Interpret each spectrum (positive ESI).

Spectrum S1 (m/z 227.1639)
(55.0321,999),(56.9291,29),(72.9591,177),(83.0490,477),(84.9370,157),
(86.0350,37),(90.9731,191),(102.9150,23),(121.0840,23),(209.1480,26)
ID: Best ion formula, uncertain: C13H23O3+. The call may need more than this one scan. Much of the strong signal is not assigned to this ion. Retention 5.1 min.

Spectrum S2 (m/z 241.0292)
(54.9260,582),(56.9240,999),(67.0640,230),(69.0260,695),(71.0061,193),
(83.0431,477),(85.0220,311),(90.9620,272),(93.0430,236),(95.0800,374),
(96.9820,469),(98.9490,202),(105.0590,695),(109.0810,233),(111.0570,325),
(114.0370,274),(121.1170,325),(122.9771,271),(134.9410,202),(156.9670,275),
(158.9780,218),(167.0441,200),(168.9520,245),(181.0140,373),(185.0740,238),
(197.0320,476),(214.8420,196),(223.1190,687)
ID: Formula: undetermined. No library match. Retention 5.1 min.

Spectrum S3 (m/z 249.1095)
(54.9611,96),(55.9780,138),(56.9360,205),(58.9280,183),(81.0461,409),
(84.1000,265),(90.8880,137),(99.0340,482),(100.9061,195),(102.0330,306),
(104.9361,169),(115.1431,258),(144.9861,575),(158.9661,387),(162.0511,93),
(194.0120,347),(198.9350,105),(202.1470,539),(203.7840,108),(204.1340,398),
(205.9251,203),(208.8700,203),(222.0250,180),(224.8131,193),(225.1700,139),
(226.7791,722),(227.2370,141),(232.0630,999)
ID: Best ion formula, uncertain: C12H18NaO4+. Another ion of the same compound would help confirm this. Much of the strong signal is not assigned to this ion. Retention 5.0 min.

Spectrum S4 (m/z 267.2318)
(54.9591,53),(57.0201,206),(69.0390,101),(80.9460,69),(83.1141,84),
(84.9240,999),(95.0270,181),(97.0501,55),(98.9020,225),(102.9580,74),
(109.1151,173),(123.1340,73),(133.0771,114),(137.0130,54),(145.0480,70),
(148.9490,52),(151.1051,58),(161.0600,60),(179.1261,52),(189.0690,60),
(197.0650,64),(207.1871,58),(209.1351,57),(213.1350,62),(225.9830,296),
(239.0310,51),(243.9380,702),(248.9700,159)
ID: Best ion formula, uncertain: C17H31O2+. Much of the strong signal is not assigned to this ion. Retention 5.2 min.

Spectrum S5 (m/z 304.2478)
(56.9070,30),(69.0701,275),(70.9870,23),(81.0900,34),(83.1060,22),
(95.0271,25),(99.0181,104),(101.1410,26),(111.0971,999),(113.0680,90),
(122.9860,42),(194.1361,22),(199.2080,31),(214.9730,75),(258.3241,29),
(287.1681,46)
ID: Formula: undetermined. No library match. Retention 5.0 min.

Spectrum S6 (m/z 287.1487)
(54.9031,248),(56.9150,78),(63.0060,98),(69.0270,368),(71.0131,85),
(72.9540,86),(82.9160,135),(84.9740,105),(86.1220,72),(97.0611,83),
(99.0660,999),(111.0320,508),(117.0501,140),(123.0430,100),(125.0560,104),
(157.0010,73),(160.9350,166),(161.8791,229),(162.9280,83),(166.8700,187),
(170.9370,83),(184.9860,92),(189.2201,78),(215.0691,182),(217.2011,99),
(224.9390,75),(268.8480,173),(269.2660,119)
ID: Formula: undetermined. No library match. Retention 5.1 min.

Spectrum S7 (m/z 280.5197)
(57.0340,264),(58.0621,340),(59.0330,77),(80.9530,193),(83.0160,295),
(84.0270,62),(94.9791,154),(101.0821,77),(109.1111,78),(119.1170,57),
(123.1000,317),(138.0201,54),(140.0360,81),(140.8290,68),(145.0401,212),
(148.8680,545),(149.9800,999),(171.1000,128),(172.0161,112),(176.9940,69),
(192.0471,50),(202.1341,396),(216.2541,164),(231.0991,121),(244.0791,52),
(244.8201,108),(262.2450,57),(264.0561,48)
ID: Formula: undetermined. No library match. Retention 5.0 min.

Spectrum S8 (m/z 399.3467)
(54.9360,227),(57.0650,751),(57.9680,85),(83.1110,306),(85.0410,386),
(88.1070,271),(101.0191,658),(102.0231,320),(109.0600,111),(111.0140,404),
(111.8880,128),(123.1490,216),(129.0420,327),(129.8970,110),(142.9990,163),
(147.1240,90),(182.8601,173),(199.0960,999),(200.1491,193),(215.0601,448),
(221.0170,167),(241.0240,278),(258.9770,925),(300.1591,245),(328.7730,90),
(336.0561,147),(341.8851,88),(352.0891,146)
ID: Best ion formula, uncertain: C24H47O4+. Much of the strong signal is not assigned to this ion. Retention 5.0 min.

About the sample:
Sample origin: Homo sapiens
Mass spectrometer: Orbitrap Eclipse
Material: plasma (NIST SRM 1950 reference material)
Method: MS/MS in quadrupole linear ion trap
Title: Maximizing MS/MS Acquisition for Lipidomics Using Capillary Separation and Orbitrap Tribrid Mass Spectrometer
Tags: lipidomics, nanoLC, tribrid instrument
